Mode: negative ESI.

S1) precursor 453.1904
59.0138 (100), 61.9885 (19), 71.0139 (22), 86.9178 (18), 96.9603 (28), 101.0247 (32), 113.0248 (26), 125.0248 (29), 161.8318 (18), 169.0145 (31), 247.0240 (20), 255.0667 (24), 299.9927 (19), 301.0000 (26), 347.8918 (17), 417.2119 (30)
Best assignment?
Low-mass fragments fit 125.0248 C6H5O3-, 113.0248 C5H5O3-, 101.0247 C4H5O3-, 71.0139 C3H3O2-, 59.0138 C2H3O2-. Candidate ion formulas, none certain: C18H33N2O9S- 0.18. Energy setting: 27.5.

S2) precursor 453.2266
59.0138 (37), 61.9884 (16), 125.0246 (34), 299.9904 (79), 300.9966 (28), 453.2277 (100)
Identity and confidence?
Low-mass fragments fit 125.0246 C6H5O3-, 59.0138 C2H3O2-. Energy setting: 27.5.

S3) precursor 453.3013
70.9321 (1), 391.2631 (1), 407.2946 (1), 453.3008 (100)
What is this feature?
The ion is C29H41O4-. Energy setting: 27.5.

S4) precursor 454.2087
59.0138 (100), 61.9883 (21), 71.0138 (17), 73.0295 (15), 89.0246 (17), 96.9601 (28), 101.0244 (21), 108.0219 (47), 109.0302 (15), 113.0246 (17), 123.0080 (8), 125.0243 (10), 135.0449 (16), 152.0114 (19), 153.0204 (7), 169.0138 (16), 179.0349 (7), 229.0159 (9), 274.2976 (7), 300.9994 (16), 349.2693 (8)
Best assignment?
Candidate ion formulas, none certain: C22H32NO9- 0.72. If C22H32NO9-: main product ions: 179.0349 C9H7O4-, 169.0138 C7H5O5-, 153.0204 C7H5O4-, 135.0449 C8H7O2-, 125.0243 C6H5O3-, 113.0246 C5H5O3-, 109.0302 C6H5O2-, 101.0244 C4H5O3-, 89.0246 C3H5O3-, 73.0295 C3H5O2-, 71.0138 C3H3O2-, 59.0138 C2H3O2-. Energy setting: 27.5.

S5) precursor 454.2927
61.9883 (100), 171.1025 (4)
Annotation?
Best ion formula, uncertain: C23H40N3O6-. Energy setting: 27.5.

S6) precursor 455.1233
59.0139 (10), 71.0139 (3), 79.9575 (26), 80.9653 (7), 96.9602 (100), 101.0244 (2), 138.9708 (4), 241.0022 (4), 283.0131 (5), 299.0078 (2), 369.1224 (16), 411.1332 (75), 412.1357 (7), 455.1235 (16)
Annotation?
Best ion formula, uncertain: C17H27O12S-. Energy setting: 27.5.
Fragment ions: 455.1235 C17H27O12S- (precursor); 411.1332 C16H27O10S- (CO2 lost); 369.1224 C14H25O9S- (C3H2O3 lost); 283.0131 C8H11O9S-; 138.9708 C2H3O5S-; 96.9602 HO4S-; 80.9653 HO3S-; 59.0139 C2H3O2-

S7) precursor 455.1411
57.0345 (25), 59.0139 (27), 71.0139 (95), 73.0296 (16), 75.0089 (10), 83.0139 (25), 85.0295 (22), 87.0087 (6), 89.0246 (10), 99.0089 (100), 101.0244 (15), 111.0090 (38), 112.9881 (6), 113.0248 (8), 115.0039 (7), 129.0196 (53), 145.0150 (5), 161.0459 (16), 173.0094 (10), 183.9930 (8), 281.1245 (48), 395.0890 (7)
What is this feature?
Likely formula C17H28O14 ([M-H]-, ion C17H27O14-). Energy setting: 27.5.
Fragment ions: 281.1245 C11H21O8-; 173.0094 C6H5O6-; 161.0459 C6H9O5-; 145.0150 C5H5O5-; 129.0196 C5H5O4-; 115.0039 C4H3O4-; 113.0248 C5H5O3-; 112.9881 C4HO4-; 111.0090 C5H3O3-; 101.0244 C4H5O3-; 99.0089 C4H3O3-; 89.0246 C3H5O3-; 87.0087 C3H3O3-; 85.0295 C4H5O2-; 83.0139 C4H3O2-; 75.0089 C2H3O3-; 73.0296 C3H5O2-; 71.0139 C3H3O2-; 59.0139 C2H3O2-; 57.0345 C3H5O-

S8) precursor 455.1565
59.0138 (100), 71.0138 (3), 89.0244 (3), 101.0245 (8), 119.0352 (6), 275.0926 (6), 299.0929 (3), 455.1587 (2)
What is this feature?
Low-mass fragments fit 119.0352 C4H7O4-, 101.0245 C4H5O3-, 59.0138 C2H3O2-. Candidate ion formulas, none certain: C22H23N4O7- 0.40. Energy setting: 27.5.

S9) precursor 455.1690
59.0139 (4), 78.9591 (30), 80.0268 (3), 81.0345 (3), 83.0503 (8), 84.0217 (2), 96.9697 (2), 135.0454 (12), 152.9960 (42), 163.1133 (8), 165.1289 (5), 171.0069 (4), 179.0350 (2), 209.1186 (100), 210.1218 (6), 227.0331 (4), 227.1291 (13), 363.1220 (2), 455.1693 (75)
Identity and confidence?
Best ion formula, uncertain: C18H32O11P-. Energy setting: 27.5.
Fragment ions: 455.1693 C18H32O11P- (precursor); 227.1291 C12H19O4-; 227.0331 C6H12O7P-; 209.1186 C12H17O3-; 165.1289 C11H17O-; 163.1133 C11H15O-; 152.9960 C3H6O5P-; 135.0454 C8H7O2-; 83.0503 C5H7O-; 78.9591 O3P-; 59.0139 C2H3O2-

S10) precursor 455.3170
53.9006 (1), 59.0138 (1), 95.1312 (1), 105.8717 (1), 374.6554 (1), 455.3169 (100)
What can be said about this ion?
Likely formula C29H44O4 ([M-H]-, ion C29H43O4-). Energy setting: 27.5.

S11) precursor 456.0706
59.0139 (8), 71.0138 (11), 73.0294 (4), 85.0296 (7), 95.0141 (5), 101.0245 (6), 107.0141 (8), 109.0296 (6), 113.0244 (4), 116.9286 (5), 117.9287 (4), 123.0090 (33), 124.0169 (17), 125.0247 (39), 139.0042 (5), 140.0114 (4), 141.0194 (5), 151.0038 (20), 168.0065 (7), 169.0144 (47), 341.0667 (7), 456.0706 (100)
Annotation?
Low-mass fragments fit 125.0247 C6H5O3-, 113.0244 C5H5O3-, 109.0296 C6H5O2-, 101.0245 C4H5O3-, 95.0141 C5H3O2-, 85.0296 C4H5O2-, 73.0294 C3H5O2-, 71.0138 C3H3O2-, 59.0139 C2H3O2-. Candidate ion formulas, none certain: C18H19NO11P- 0.21. Energy setting: 27.5.

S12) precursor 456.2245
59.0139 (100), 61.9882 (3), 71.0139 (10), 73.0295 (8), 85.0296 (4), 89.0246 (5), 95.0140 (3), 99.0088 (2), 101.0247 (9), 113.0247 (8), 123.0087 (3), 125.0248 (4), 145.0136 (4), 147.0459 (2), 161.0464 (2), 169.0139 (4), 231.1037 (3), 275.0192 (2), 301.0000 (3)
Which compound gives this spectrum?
Best ion formula, uncertain: C22H34NO9-. Energy setting: 27.5.
Fragment ions: 145.0136 C5H5O5-; 125.0248 C6H5O3-; 113.0247 C5H5O3-; 101.0247 C4H5O3-; 89.0246 C3H5O3-; 73.0295 C3H5O2-; 71.0139 C3H3O2-; 59.0139 C2H3O2-

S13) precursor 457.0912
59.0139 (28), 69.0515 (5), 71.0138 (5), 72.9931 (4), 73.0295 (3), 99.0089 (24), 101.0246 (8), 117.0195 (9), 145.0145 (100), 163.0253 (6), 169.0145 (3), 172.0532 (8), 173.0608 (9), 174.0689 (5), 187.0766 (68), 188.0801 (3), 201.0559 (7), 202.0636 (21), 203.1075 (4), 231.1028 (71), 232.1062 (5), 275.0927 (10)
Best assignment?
Likely formula C20H22O10 ([M+Cl]-, ion C20H22ClO10-). Energy setting: 27.5.
Fragment ions: 275.0927 C15H15O5-; 231.1028 C14H15O3-; 202.0636 C12H10O3-•; 201.0559 C12H9O3-; 187.0766 C12H11O2-; 173.0608 C11H9O2-; 163.0253 C5H7O6-; 145.0145 C5H5O5-; 117.0195 C4H5O4-; 101.0246 C4H5O3-; 99.0089 C4H3O3-; 72.9931 C2HO3-; 71.0138 C3H3O2-; 59.0139 C2H3O2-

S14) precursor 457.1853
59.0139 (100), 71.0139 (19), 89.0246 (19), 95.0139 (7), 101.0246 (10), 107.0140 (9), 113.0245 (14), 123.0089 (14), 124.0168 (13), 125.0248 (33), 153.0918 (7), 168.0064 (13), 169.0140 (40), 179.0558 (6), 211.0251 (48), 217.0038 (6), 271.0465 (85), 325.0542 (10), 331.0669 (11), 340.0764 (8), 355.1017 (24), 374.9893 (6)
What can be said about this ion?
Low-mass fragments fit 125.0248 C6H5O3-, 113.0245 C5H5O3-, 101.0246 C4H5O3-, 95.0139 C5H3O2-, 89.0246 C3H5O3-, 71.0139 C3H3O2-, 59.0139 C2H3O2-. Energy setting: 27.5.

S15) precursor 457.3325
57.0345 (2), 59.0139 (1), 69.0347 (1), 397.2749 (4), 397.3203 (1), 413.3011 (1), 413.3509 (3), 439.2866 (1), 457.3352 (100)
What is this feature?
[M-H]- of C29H46O4; probably Platanic acid, CC(=O)C1CCC2(C(=O)O)CCC3(C)C(CCC4C5(C)CCC(O)C(C)(C)C5CCC43C)C12 or a near isomer. Energy setting: 27.5.
Fragment ions: 457.3352 C29H45O4- (precursor); 397.2749 C26H37O3- (C3H8O lost); 69.0347 C4H5O-; 59.0139 C2H3O2-; 57.0345 C3H5O-
Candidates for C29H46O4 [M-H]-, with the chance of each: Platanic acid, CC(=O)C1CCC2(C(=O)O)CCC3(C)C(CCC4C5(C)CCC(O)C(C)(C)C5CCC43C)C12, p=0.34; CC1CCCC2(C)C1CCC1(C)C2CCC2C3C(C(C)C(=O)O)CCC3(C(=O)O)CCC21C, p=0.03; something else, p=0.63

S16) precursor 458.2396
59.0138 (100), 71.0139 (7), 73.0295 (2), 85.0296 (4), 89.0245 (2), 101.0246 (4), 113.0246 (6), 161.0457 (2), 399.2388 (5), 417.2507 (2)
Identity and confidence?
Candidate ion formulas, none certain: C22H36NO9- 0.90. The first would be C22H37NO9 as [M-H]-. If C22H36NO9-: fragment formulas: 399.2388 C21H35O7-, 113.0246 C5H5O3-, 71.0139 C3H3O2-, 59.0138 C2H3O2-. Energy setting: 27.5.

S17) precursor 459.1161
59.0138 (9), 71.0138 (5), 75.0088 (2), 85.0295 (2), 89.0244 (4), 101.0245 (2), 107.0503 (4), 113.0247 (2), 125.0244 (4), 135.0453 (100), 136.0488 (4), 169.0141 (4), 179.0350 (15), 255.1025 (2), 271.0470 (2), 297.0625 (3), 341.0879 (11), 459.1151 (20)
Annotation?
Low-mass fragments fit 71.0138 C3H3O2-, 59.0138 C2H3O2-. Candidate ion formulas, none certain: C19H23O13- 0.18. Energy setting: 27.5.

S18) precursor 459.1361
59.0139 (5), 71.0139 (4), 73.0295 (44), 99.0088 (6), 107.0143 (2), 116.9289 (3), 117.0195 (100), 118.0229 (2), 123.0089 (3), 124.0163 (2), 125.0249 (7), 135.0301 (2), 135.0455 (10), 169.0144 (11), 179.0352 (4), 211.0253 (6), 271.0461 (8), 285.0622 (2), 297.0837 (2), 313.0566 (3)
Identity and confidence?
Best ion formula, uncertain: C16H27O15-. Energy setting: 27.5.
Fragment ions: 211.0253 C9H7O6-; 179.0352 C9H7O4-; 169.0144 C7H5O5-; 135.0455 C8H7O2-; 125.0249 C6H5O3-; 117.0195 C4H5O4-; 99.0088 C4H3O3-; 73.0295 C3H5O2-; 59.0139 C2H3O2-

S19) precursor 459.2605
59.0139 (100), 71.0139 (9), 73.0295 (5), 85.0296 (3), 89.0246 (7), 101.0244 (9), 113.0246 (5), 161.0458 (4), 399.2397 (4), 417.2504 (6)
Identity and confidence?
Likely formula C23H40O9 ([M-H]-, ion C23H39O9-). Energy setting: 27.5.
Fragment ions: 417.2504 C21H37O8- (C2H2O lost); 113.0246 C5H5O3-; 101.0244 C4H5O3-; 89.0246 C3H5O3-; 73.0295 C3H5O2-; 71.0139 C3H3O2-; 59.0139 C2H3O2-

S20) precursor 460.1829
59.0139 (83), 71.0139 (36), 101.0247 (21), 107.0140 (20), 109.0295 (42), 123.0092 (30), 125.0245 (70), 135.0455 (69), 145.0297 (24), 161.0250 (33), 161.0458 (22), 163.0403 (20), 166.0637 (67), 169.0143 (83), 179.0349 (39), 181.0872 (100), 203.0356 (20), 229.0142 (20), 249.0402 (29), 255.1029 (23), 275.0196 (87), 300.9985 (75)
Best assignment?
Low-mass fragments fit 161.0458 C6H9O5-, 125.0245 C6H5O3-, 109.0295 C6H5O2-, 101.0247 C4H5O3-, 71.0139 C3H3O2-, 59.0139 C2H3O2-. Energy setting: 27.5.

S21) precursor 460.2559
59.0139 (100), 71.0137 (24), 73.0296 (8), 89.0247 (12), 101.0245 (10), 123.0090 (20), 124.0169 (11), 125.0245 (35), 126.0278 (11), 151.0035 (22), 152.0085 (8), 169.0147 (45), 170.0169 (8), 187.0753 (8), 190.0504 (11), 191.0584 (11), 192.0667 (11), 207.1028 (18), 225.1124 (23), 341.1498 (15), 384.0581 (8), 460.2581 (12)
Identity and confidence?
Low-mass fragments fit 125.0245 C6H5O3-, 101.0245 C4H5O3-, 89.0247 C3H5O3-, 73.0296 C3H5O2-, 71.0137 C3H3O2-, 59.0139 C2H3O2-. Energy setting: 27.5.

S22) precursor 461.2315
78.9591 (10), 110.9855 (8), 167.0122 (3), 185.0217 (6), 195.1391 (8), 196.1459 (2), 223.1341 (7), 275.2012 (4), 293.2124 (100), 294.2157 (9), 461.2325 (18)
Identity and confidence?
Likely formula C22H39O8P ([M-H]-, ion C22H38O8P-). Energy setting: 27.5.
Fragment ions: 461.2325 C22H38O8P- (precursor); 293.2124 C18H29O3-; 275.2012 C18H27O2-; 223.1341 C13H19O3-; 195.1391 C12H19O2-; 185.0217 C4H10O6P-; 110.9855 CH4O4P-; 78.9591 O3P-
Candidates for C22H39O8P [M-H]-, with the chance of each: CCC=CCC1OC1CC=CCCCCCCCC(=O)OCC(O)COP(=O)(O)OC (in silico), p=0.15; CCCCCC(=O)C=CC=CCCCCCCCC(=O)OCC(O)COP(=O)(O)OC (in silico), p=0.07; something else, p=0.78

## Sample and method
Organism listed for the study: Stachyurus yunnanensis
MS platform: Q Exactive
Title: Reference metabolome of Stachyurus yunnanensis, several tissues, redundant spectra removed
